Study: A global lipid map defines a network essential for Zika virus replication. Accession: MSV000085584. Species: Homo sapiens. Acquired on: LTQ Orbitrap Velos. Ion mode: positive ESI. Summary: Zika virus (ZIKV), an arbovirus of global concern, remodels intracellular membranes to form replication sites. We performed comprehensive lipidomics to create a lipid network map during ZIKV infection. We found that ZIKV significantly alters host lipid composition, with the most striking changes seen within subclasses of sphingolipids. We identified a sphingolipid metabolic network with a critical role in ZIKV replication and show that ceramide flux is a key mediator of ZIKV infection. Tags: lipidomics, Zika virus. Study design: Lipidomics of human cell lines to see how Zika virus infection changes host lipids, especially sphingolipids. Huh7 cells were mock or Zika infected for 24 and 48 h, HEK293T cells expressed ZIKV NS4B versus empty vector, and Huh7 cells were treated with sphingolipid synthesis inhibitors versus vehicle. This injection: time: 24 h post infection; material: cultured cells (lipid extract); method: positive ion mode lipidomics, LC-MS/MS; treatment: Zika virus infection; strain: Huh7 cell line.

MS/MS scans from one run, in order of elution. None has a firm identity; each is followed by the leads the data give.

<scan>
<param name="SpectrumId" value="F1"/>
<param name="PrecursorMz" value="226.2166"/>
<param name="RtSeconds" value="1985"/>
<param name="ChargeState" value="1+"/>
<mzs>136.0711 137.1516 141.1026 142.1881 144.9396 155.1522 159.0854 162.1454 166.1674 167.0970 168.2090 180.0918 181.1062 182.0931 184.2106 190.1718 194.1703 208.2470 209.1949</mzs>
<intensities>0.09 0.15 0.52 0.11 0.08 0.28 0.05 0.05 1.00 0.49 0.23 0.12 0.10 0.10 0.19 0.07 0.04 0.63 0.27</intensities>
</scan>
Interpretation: Ion formula probably C14H28NO+. This scan alone may not settle the call. Much of the strong signal is not assigned to this ion.

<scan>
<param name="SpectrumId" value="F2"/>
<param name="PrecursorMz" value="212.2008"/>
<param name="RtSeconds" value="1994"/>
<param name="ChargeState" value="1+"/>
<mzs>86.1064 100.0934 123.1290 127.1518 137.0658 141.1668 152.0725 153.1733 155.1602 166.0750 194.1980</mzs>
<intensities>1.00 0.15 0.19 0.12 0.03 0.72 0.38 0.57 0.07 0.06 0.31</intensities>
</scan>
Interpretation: Ion formula probably C13H26NO+. This scan alone may not settle the call. Much of the strong signal is not assigned to this ion.

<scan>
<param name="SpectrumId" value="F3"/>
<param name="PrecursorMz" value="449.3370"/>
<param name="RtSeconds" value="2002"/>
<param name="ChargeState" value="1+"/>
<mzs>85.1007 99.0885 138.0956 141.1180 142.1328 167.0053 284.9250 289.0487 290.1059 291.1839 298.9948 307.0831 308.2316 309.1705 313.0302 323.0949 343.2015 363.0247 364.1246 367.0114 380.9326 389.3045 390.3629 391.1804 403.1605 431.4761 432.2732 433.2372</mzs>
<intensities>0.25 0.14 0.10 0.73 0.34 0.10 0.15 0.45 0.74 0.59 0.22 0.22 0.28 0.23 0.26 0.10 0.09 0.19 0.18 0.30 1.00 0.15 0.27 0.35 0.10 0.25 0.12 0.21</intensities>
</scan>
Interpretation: Ion formula probably C26H45N2O4+. This scan alone may not settle the call. Much of the strong signal is not assigned to this ion.

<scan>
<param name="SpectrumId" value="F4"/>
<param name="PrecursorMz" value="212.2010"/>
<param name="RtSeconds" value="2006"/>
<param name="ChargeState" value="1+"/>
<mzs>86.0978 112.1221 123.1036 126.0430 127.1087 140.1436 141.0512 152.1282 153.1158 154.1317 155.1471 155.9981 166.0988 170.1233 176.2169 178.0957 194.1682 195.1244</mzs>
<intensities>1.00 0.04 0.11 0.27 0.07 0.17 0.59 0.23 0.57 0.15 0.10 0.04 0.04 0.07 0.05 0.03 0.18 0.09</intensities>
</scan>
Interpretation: Ion formula probably C13H26NO+.

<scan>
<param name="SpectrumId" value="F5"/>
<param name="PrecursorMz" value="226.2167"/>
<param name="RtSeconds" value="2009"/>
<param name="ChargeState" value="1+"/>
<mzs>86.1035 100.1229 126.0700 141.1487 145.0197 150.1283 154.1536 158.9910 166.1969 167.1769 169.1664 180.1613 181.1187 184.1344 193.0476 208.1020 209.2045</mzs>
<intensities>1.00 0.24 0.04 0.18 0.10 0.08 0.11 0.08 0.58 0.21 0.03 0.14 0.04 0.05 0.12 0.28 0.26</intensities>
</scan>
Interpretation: Precursor loses C2H4O2 to 166.1969.

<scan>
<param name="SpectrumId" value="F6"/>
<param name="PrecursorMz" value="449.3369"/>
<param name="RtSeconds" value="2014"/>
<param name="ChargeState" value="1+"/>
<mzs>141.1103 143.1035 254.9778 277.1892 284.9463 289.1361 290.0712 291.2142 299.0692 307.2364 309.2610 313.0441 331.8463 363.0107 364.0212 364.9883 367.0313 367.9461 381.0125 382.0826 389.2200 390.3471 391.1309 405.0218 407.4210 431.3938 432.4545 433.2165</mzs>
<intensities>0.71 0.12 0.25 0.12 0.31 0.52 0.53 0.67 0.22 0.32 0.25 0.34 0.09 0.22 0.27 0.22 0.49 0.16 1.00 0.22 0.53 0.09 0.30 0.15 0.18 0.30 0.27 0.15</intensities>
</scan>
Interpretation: Ion formula probably C26H45N2O4+. This scan alone may not settle the call. Much of the strong signal is not assigned to this ion.

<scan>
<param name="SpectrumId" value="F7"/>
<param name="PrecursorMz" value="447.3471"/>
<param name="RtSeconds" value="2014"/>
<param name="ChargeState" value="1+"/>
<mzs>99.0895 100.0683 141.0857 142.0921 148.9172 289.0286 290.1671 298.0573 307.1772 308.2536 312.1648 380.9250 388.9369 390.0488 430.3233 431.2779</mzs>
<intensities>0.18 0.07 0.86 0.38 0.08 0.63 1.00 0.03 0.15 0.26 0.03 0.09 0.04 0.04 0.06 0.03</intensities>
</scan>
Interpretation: Ion formula probably C28H47O4+. This scan alone may not settle the call. Much of the strong signal is not assigned to this ion.

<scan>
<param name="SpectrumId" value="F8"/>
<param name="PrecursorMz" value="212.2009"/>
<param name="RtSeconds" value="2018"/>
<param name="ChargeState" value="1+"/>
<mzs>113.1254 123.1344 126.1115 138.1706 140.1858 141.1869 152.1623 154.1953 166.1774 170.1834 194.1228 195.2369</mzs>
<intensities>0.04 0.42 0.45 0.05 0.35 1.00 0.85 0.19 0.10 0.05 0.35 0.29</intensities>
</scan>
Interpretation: Ion formula probably C13H26NO+. This scan alone may not settle the call. Much of the strong signal is not assigned to this ion.

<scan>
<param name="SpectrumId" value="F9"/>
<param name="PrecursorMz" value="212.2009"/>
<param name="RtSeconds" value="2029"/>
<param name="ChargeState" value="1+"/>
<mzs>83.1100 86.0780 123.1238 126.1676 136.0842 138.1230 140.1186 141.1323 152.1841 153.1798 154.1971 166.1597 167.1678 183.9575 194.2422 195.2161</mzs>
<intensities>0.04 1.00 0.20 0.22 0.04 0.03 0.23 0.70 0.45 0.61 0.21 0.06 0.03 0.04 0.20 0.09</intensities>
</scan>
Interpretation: Ion formula probably C13H26NO+. This scan alone may not settle the call. Much of the strong signal is not assigned to this ion.

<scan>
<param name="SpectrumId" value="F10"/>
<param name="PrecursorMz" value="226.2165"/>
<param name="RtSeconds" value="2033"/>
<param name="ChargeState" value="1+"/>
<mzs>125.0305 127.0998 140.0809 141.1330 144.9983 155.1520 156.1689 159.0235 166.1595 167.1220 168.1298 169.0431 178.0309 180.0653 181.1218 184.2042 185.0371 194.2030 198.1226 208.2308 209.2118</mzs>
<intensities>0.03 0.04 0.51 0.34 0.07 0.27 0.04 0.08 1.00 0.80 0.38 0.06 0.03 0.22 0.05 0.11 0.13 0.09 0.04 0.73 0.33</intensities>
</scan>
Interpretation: Ion formula probably C14H28NO+. Much of the strong signal is not assigned to this ion.

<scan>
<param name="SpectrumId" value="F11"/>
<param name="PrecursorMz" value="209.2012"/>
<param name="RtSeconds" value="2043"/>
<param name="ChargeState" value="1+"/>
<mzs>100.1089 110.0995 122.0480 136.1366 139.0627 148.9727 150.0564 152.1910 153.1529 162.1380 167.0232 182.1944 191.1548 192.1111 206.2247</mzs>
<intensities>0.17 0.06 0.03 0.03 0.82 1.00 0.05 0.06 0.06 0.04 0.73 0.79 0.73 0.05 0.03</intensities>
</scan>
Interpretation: Ion formula probably C13H25N2+. The call may need more than this one scan. Much of the strong signal is not assigned to this ion.
